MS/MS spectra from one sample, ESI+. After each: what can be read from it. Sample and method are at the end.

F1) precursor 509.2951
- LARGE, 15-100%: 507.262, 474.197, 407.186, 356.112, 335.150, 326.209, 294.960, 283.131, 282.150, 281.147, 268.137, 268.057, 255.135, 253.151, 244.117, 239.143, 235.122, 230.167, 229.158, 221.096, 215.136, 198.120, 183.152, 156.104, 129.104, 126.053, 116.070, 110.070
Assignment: Likely formula C25H40N4O7 ([M+H]+, ion C25H41N4O7+). A better scan would help confirm this. Estimated probability 0.84. tR 4.6 min.
Peaks:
  407.186: C20H27N2O7+ loss of C5H14N2
  335.150: C18H23O6+ loss of C7H18N4O
  283.131: C13H19N2O5+
  268.137: C10H22NO7+
  268.057: C10H10N3O6+
  255.135: C12H19N2O4+
  253.151: C8H21N4O5+
  244.117: C11H18NO5+
  239.143: C17H19O+
  230.167: C14H20N3+
  229.158: C16H21O+
  221.096: C16H13O+
  156.104: C8H14NO2+
  116.070: C5H10NO2+
  110.070: C5H8N3+

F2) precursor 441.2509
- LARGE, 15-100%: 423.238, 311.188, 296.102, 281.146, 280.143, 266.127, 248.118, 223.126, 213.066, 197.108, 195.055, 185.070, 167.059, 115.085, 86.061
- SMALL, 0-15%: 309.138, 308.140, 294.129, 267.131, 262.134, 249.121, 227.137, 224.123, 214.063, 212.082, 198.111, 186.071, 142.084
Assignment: Tentative formulas, best first: C24H33N4O4+ (score 0.20, explains 96%). Precursor loses H2O to 423.238. By mass alone: 115.085 C5H11N2O+, 86.061 C4H8NO+. tR 5.1 min.

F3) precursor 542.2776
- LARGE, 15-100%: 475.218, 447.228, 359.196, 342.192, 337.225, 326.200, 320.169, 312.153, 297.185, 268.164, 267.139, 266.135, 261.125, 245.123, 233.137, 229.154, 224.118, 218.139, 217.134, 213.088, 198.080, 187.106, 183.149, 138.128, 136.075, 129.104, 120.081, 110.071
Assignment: By mass alone: 138.128 C9H16N+. tR 4.7 min.

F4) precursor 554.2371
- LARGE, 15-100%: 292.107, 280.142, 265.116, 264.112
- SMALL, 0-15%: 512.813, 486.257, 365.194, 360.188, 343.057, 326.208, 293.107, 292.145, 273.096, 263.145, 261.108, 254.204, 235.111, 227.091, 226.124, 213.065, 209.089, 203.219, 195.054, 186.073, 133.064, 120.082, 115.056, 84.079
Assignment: Tentative formulas, best first: C30H36NO9+ (score 0.21, explains 89%). tR 5.1 min.

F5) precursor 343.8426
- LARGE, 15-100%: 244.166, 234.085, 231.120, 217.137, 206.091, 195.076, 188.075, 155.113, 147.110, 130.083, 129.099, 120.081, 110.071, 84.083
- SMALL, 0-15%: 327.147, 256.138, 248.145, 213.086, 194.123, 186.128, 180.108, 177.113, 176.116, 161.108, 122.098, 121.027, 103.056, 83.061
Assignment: By mass alone: 122.098 C8H12N+, 83.061 C4H7N2+. tR 4.7 min.

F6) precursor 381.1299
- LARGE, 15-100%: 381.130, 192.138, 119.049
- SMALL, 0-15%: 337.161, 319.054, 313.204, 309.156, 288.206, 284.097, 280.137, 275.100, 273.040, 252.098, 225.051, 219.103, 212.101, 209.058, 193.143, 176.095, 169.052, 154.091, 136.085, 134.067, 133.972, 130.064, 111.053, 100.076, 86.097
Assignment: Tentative composition C20H22NaO6+. Another ion of the same compound would help confirm this. Much of the strong signal is not assigned to this ion. tR 4.8 min.

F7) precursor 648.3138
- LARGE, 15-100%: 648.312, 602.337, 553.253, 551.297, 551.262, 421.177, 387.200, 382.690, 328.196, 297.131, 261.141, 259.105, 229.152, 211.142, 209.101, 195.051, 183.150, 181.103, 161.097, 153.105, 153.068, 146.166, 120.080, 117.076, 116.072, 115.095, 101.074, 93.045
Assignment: Likely formula C31H43N7O7 ([M+Na]+, ion C31H43N7NaO7+). Another ion of the same compound would help confirm this. Estimated probability 0.71. tR 5.0 min.
Peaks:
  648.312: C31H43N7NaO7+ (precursor)
  183.150: C10H19N2O+
  161.097: C11H13O+
  146.166: C7H20N3+
  120.080: C8H10N+
  116.072: C5H10NO2+
  93.045: C5H5N2+

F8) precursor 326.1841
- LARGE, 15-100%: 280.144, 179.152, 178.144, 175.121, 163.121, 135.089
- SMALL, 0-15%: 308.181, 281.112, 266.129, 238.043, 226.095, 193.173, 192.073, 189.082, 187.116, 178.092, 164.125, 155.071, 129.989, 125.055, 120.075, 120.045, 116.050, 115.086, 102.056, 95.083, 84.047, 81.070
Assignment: Tentative composition C19H24N3O2+. The call may need more than this one scan. Much of the strong signal is not assigned to this ion. tR 5.2 min.

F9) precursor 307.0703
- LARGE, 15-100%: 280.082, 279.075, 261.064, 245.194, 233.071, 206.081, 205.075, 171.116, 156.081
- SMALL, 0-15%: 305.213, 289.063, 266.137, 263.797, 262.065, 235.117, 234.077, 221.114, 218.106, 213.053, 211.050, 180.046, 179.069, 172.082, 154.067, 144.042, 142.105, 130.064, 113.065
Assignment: Tentative composition C17H11N2O4+. Estimated probability 0.55. tR 5.2 min.
Possible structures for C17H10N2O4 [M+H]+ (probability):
  2,3-bis(furan-2-yl)quinoxaline-6-carboxylic acid, O=C(O)c1ccc2nc(-c3ccco3)c(-c3ccco3)nc2c1 0.38
  none of these 0.62
Peaks:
  289.063: C17H9N2O3+ loss of H2O
  279.075: C16H11N2O3+ loss of CO
  261.064: C16H9N2O2+ loss of CH2O2
  233.071: C15H9N2O+ loss of C2H2O3
  213.053: C13H9O3+ loss of C4H2N2O
  211.050: C12H7N2O2+ loss of C5H4O2
  205.075: C14H9N2+ loss of C3H2O4

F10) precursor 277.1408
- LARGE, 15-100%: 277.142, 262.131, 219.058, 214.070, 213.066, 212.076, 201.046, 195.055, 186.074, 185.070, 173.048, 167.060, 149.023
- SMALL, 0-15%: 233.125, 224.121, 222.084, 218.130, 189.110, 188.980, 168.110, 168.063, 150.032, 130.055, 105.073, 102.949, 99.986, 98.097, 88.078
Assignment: Tentative composition C14H22NaO4+. Another ion of the same compound would help confirm this. Much of the strong signal is not assigned to this ion. tR 5.1 min.

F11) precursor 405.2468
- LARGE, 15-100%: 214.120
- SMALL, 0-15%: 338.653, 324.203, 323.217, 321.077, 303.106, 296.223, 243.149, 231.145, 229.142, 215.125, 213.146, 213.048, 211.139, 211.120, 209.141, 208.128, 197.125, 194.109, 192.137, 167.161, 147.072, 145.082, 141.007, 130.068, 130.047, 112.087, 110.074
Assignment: Tentative composition C24H34N2NaO2+. Another ion of the same compound would help confirm this. Estimated probability 0.60. tR 4.8 min.
Peaks:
  231.145: C12H20N2NaO+ loss of C12H14O
  211.120: C12H16N2Na+ loss of C12H18O2
  197.125: C8H18N2NaO2+

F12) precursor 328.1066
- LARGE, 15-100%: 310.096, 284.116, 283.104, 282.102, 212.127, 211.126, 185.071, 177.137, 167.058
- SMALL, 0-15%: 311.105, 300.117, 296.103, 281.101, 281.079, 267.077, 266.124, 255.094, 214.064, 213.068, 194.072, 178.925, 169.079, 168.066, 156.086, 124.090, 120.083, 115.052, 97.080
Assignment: Tentative composition C20H14N3O2+. Class: Indoles and derivatives. Estimated probability 0.55. tR 5.0 min.
Possible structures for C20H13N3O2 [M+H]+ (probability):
  Bisindolylmaleimide, O=C1N=C(O)C(c2c[nH]c3ccccc23)=C1c1c[nH]c2ccccc12 0.46
  none of these 0.54
Peaks:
  310.096: C20H12N3O+ loss of H2O
  300.117: C19H14N3O+ loss of CO
  284.116: C19H14N3+ loss of CO2
  282.102: C19H12N3+ loss of CH2O2
  255.094: C18H11N2+ loss of C2H3NO2
  194.072: C12H8N3+ loss of C8H6O2
  185.071: C11H9N2O+ loss of C9H5NO

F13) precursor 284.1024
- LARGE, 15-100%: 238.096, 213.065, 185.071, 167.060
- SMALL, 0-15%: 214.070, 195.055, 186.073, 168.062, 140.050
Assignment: [M+H]+ of C15H13N3O3; best candidate, uncertain: 2-(9H-pyrido[3,4-b]indole-3-carbonylamino)propanoic acid, CC(NC(=O)c1cc2c(cn1)[nH]c1ccccc12)C(=O)O. Class: Indoles and derivatives. Estimated probability 0.51. tR 4.9 min.
Possible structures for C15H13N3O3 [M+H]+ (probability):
  2-(9H-pyrido[3,4-b]indole-3-carbonylamino)propanoic acid, CC(NC(=O)c1cc2c(cn1)[nH]c1ccccc12)C(=O)O 0.51
  CC(NC(=O)c1nccc2c1[nH]c1ccccc12)C(=O)O (in silico) 0.08
  none of these 0.41
Peaks:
  238.096: C14H12N3O+ loss of CH2O2
  213.065: C12H9N2O2+ loss of C3H5NO
  195.055: C12H7N2O+ loss of C3H7NO2
  185.071: C11H9N2O+ loss of C4H5NO2
  167.060: C11H7N2+ loss of C4H7NO3
  140.050: C10H6N+ loss of C5H8N2O3

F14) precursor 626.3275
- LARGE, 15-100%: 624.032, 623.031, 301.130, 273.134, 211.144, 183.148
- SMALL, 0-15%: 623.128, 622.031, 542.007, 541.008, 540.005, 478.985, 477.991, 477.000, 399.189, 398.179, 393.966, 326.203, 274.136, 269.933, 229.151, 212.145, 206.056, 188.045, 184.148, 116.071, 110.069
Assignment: Likely formula C31H43N7O7 ([M+H]+, ion C31H44N7O7+). Estimated probability 0.94. tR 5.0 min.
Peaks:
  326.203: C11H28N5O6+
  211.144: C11H19N2O2+
  206.056: C9H8N3O3+
  188.045: C9H6N3O2+
  183.148: C10H19N2O+
  116.071: C5H10NO2+

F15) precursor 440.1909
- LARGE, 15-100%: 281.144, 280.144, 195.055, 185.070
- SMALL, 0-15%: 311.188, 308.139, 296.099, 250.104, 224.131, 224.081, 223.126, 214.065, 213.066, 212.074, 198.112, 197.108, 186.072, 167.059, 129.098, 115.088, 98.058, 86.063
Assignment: Likely formula C22H25N5O5 ([M+H]+, ion C22H26N5O5+). Estimated probability 0.75. tR 5.1 min.
Possible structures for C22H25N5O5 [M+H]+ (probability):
  CC(C)CC(NC(=O)c1cc2c(cn1)[nH]c1ccccc12)C(=O)NC(CC(N)=O)C(=O)O (in silico) 0.18
  none of these 0.82
Peaks:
  311.188: C18H23N4O+ loss of C4H3NO4
  308.139: C18H18N3O2+ loss of C4H8N2O3
  224.081: C13H10N3O+
  213.066: C12H9N2O2+
  198.112: C10H16NO3+
  197.108: C13H13N2+
  195.055: C12H7N2O+
  185.070: C11H9N2O+
  167.059: C11H7N2+
  115.088: C5H11N2O+

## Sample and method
Source given for the study: environmental samples
Mass spectrometer: maXis
Preparation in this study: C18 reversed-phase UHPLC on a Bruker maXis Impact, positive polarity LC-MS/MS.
Setting: cave
Material: bacterial isolate
Data set: Cave Bacteria Metabolic Profiling
